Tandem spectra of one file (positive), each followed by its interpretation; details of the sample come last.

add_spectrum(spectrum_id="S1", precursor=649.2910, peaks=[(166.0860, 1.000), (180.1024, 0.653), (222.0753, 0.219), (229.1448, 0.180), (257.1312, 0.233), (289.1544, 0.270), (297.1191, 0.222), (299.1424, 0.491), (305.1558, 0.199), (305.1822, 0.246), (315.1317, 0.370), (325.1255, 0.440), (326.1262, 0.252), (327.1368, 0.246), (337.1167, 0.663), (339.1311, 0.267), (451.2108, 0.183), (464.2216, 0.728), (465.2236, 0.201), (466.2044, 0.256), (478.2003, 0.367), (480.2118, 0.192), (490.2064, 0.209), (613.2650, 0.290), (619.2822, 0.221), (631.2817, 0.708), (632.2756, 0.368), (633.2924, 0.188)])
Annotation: Losses from the precursor: H2O to 631.2817, CH2O to 619.2822, 2 H2O to 613.2650. Ranked ion formulas (unconfirmed): C39H41N2O7+, score 0.23. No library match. It comes off at 293 s.

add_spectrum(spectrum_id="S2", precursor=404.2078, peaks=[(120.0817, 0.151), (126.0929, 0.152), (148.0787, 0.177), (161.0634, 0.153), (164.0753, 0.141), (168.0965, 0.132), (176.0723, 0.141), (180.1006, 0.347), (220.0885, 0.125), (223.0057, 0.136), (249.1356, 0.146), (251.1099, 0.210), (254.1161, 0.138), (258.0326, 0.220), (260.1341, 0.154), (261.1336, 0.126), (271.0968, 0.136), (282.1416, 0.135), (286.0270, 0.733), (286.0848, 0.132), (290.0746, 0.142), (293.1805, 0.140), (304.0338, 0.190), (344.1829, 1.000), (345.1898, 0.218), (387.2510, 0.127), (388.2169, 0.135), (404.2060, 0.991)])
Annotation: Ion formula probably C20H31NNaO6+. This scan alone may not settle the call. Estimated probability 0.71. It comes off at 293 s.
Annotated peaks: 404.2060 precursor; 261.1336 C12H21O6+; 254.1161 C14H17NNaO2+; 120.0817 C8H10N+

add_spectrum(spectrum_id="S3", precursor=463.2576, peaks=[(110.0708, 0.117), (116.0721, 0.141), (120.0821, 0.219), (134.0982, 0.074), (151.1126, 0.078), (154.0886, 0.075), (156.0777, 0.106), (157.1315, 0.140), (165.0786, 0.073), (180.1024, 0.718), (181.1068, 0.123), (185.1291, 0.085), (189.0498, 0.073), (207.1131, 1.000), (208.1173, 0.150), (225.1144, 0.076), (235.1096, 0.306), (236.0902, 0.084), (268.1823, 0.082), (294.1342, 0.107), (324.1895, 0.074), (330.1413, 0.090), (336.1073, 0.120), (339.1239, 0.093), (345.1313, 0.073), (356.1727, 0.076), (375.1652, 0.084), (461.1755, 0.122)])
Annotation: Low-mass fragments fit 151.1126 C10H15O+. Ranked ion formulas (unconfirmed): C28H35N2O4+, score 0.19. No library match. It comes off at 288 s.

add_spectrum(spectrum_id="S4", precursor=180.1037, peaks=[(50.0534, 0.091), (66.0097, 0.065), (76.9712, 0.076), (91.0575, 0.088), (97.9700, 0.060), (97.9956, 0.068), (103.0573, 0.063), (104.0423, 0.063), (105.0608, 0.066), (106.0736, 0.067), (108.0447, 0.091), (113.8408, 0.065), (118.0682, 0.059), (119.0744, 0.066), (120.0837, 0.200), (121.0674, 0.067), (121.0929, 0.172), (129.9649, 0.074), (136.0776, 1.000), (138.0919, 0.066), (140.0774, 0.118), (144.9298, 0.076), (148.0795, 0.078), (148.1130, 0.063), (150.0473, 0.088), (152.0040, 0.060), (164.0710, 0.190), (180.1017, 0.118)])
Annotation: Composition C10H14NO2+; not identified further. This scan alone may not settle the call. Some main peaks are unassigned, so the spectrum may be mixed. It comes off at 280 s.

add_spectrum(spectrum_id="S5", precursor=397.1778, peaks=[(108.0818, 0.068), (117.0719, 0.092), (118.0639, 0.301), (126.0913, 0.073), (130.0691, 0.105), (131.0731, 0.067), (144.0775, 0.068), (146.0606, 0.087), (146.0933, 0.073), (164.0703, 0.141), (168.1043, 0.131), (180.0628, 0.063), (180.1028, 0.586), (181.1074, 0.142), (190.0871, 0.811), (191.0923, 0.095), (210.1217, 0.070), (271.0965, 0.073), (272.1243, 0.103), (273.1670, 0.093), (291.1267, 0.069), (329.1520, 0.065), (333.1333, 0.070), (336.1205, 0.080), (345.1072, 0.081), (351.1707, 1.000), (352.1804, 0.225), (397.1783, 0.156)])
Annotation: [M+H]+ of C22H24N2O5; probably Benazeprilat, O=C(O)CN1C(=O)C(NC(CCc2ccccc2)C(=O)O)CCc2ccccc21 or a near isomer. Estimated probability 0.82. It comes off at 291 s.
Annotated peaks: 397.1783 precursor; 351.1707 C21H23N2O3+ (loss of CH2O2); 336.1205 C20H18NO4+ (loss of C2H7NO); 272.1243 C16H18NO3+; 271.0965 C16H15O4+; 190.0871 C11H12NO2+; 180.0628 C9H10NO3+; 164.0703 C9H10NO2+; 146.0606 C9H8NO+; 126.0913 C7H12NO+; 118.0639 C8H8N+; 108.0818 C7H10N+
Chance of each structure for C22H24N2O5 [M+H]+: Benazeprilat, O=C(O)CN1C(=O)C(NC(CCc2ccccc2)C(=O)O)CCc2ccccc21: 82%; CC1(NC(CCc2ccccc2)C(=O)O)Cc2ccccc2N(CC(=O)O)C1=O: 4%; CC(C(=O)O)N1C(=O)C(NC(CCc2ccccc2)C(=O)O)Cc2ccccc21: 4%; not listed: 10%

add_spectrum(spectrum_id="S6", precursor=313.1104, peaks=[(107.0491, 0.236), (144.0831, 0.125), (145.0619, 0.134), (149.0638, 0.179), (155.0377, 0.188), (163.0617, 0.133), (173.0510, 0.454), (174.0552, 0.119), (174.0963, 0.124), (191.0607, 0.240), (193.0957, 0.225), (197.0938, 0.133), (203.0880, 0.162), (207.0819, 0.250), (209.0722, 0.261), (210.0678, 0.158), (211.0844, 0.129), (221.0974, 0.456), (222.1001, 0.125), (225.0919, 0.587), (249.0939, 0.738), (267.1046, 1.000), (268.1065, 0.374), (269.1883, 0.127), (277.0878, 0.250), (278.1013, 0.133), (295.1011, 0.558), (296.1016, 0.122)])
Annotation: Ion formula probably C18H17O5+. This scan alone may not settle the call. It comes off at 285 s.

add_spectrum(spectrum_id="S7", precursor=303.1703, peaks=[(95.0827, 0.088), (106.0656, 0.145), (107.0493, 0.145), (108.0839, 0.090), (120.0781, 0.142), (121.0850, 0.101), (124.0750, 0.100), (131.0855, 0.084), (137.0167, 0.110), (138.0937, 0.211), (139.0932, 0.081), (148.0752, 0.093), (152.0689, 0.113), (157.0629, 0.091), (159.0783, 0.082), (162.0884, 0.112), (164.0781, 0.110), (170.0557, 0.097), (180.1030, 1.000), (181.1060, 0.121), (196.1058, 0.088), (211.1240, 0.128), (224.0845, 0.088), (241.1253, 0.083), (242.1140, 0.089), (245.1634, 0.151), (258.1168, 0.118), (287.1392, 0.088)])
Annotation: Likely formula C17H22N2O3 ([M+H]+, ion C17H23N2O3+). This scan alone may not settle the call. Estimated probability 0.71. It comes off at 306 s.
Annotated peaks: 287.1392 C16H19N2O3+ (loss of CH4); 245.1634 C15H21N2O+ (loss of C2H2O2); 242.1140 C15H16NO2+ (loss of C2H7NO); 211.1240 C14H15N2+ (loss of C3H8O3); 159.0783 C11H11O+; 157.0629 C11H9O+; 152.0689 C8H10NO2+; 148.0752 C9H10NO+; 131.0855 C10H11+; 124.0750 C7H10NO+; 121.0850 C5H13O3+; 107.0493 C7H7O+; 106.0656 C7H8N+

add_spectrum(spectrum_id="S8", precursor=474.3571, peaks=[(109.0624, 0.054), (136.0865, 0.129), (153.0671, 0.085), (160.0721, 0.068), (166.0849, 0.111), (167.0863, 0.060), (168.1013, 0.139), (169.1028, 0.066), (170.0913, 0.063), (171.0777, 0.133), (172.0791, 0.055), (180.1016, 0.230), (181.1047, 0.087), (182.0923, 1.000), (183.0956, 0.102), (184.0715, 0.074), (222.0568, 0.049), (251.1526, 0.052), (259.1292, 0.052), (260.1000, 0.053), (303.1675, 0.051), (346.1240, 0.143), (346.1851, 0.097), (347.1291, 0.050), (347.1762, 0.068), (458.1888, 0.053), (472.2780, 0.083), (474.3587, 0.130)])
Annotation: Ion formula probably C29H48NO4+. This scan alone may not settle the call. Estimated probability 0.81. It comes off at 302 s.
Annotated peaks: 474.3587 precursor; 259.1292 C16H19O3+; 171.0777 C12H11O+; 168.1013 C9H14NO2+; 167.0863 C13H11+; 166.0849 C9H12NO2+; 109.0624 C7H9O+

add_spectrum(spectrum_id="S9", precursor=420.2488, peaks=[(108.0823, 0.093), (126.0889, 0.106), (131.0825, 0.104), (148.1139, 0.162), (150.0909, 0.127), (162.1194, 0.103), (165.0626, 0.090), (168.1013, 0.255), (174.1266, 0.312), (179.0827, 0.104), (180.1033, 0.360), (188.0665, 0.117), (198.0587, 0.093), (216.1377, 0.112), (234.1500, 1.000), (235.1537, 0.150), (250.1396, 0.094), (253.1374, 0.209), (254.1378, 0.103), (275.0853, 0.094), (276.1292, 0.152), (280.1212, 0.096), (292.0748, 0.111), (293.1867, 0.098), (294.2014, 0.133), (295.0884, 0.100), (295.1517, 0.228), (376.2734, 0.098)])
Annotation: Ion formula probably C22H34N3O5+. This scan alone may not settle the call. Estimated probability 0.75. It comes off at 299 s.
Annotated peaks: 295.1517 C16H23O5+; 294.2014 C12H28N3O5+; 234.1500 C14H20NO2+; 216.1377 C14H18NO+; 188.0665 C6H10N3O4+; 174.1266 C12H16N+; 168.1013 C9H14NO2+; 150.0909 C9H12NO+; 131.0825 C5H11N2O2+; 126.0889 C7H12NO+

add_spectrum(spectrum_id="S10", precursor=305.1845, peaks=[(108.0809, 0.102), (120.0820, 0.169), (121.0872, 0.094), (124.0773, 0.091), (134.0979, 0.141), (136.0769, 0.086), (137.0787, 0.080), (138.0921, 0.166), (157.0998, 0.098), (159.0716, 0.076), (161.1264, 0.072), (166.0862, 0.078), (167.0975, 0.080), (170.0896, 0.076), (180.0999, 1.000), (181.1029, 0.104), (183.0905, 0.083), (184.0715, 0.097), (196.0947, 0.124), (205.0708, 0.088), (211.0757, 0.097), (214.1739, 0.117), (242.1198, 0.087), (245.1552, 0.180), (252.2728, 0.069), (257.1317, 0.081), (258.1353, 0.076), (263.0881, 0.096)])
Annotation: Ion formula probably C17H25N2O3+. This scan alone may not settle the call. Estimated probability 0.71. It comes off at 314 s.
Annotated peaks: 245.1552 C16H21O2+ (loss of CH4N2O); 196.0947 C10H14NO3+; 166.0862 C9H12NO2+; 161.1264 C7H17N2O2+; 157.0998 C12H13+; 138.0921 C8H12NO+; 136.0769 C8H10NO+; 120.0820 C8H10N+; 108.0809 C7H10N+

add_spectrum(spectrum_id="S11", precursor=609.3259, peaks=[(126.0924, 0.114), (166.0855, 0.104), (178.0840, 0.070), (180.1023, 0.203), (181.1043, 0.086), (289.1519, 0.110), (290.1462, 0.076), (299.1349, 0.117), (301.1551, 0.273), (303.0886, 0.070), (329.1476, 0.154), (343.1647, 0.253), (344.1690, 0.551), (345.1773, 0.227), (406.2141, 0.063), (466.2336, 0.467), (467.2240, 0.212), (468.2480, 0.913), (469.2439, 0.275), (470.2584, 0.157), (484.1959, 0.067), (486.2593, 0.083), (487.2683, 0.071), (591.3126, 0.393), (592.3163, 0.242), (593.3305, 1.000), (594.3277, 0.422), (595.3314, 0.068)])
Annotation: Likely formula C33H44N4O7 ([M+H]+, ion C33H45N4O7+). Likely class: Tetrapyrroles and derivatives. Estimated probability 0.89. It comes off at 314 s.
Annotated peaks: 591.3126 C33H43N4O6+ (loss of H2O); 470.2584 C26H36N3O5+; 406.2141 C24H28N3O3+; 344.1690 C16H26NO7+; 166.0855 C9H12NO2+; 126.0924 C7H12NO+
Chance of each structure for C33H44N4O7 [M+H]+: C=CC1=C(C)C(Cc2[nH]c(Cc3[nH]c(CC4NC(=O)C(C)C4CCO)c(C)c3CCC(=O)O)c(CCC(=O)O)c2C)NC1=O: 15%; C=CC1=C(C)C(C(O)C2NC(=Cc3[nH]c(CC4NC(=O)C(C)C4CC)c(C)c3CCC(=O)O)C(CCC(=O)O)=C2C)NC1=O (in silico): 3%; not listed: 82%

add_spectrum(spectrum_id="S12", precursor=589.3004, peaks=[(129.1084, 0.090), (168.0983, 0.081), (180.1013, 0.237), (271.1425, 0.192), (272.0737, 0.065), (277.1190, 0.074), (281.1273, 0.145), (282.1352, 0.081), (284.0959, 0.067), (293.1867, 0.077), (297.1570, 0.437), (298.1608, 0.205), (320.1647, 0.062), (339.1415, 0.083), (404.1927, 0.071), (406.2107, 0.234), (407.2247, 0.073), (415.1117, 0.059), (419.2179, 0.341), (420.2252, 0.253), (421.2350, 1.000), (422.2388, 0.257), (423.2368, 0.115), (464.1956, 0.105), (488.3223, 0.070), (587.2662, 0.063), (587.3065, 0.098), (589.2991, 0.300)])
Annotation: Ion formula probably C33H41N4O6+. This scan alone may not settle the call. Estimated probability 0.59. It comes off at 307 s.
Annotated peaks: 589.2991 precursor; 415.1117 C25H19O6+; 404.1927 C24H26N3O3+; 339.1415 C18H19N4O3+; 320.1647 C21H22NO2+; 281.1273 C17H17N2O2+; 271.1425 C16H19N2O2+; 168.0983 C4H14N3O4+
Chance of each structure for C33H40N4O6 [M+H]+: C=CC1=C(C)C(CC2=NC(=Cc3[nH]c(CC4NC(=O)C(C)=C4CC)c(C)c3CCC(=O)O)C(CCC(=O)O)=C2C)NC1=O: 29%; not listed: 71%

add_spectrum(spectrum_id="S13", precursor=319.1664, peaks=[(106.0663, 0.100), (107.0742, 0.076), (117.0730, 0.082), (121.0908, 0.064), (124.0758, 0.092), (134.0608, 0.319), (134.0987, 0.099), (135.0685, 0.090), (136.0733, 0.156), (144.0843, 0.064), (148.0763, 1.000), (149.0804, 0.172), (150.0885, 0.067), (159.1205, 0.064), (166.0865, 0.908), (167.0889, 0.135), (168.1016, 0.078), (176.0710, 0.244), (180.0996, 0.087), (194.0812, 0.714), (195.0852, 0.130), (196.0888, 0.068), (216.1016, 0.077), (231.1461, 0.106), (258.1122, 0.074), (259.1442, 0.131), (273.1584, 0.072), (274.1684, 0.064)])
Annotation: Likely formula C17H22N2O4 ([M+H]+, ion C17H23N2O4+). Estimated probability 0.85. It comes off at 291 s.
Annotated peaks: 273.1584 C16H21N2O2+ (loss of CH2O2); 259.1442 C15H19N2O2+ (loss of C2H4O2); 258.1122 C15H16NO3+ (loss of C2H7NO); 231.1461 C14H19N2O+ (loss of C3H4O3); 216.1016 C13H14NO2+; 194.0812 C10H12NO3+; 176.0710 C10H10NO2+; 168.1016 C9H14NO2+; 166.0865 C9H12NO2+; 148.0763 C9H10NO+; 136.0733 C8H10NO+; 134.0608 C8H8NO+; 124.0758 C7H10NO+; 106.0663 C7H8N+

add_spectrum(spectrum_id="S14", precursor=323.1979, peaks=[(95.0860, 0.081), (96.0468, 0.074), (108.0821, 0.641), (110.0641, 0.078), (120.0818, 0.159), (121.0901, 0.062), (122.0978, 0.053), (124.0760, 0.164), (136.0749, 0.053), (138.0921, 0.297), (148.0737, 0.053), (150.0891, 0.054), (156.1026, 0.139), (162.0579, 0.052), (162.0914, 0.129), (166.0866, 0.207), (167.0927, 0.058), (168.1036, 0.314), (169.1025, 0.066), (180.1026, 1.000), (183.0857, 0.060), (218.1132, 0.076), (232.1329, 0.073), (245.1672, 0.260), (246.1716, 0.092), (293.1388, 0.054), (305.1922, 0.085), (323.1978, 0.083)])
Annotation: Ion formula probably C17H27N2O4+. Estimated probability 0.64. It comes off at 287 s.
Annotated peaks: 323.1978 precursor; 232.1329 C14H18NO2+ (loss of C3H9NO2); 166.0866 C9H12NO2+; 162.0914 C10H12NO+; 156.1026 C8H14NO2+; 150.0891 C9H12NO+; 148.0737 C9H10NO+; 138.0921 C8H12NO+; 136.0749 C8H10NO+; 124.0760 C7H10NO+; 120.0818 C8H10N+; 108.0821 C7H10N+; 95.0860 C7H11+

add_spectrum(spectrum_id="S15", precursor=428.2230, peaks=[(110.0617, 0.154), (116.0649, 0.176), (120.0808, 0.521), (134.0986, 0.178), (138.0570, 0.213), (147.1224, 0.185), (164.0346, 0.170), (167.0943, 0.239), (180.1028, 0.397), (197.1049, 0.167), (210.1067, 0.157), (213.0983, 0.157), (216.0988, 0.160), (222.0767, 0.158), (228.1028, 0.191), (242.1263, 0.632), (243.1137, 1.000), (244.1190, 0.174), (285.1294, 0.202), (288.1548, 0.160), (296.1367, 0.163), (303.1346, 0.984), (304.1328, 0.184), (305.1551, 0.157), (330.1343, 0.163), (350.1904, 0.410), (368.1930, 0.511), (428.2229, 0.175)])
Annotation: Low-mass fragments fit 147.1224 C5H15N4O+. No formula scored well. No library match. It comes off at 293 s.

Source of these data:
The study covers: Homo sapiens, Rattus norvegicus
Instrument: maXis
Preparation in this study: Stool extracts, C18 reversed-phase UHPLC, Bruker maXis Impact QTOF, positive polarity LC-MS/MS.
Material: stool
Method: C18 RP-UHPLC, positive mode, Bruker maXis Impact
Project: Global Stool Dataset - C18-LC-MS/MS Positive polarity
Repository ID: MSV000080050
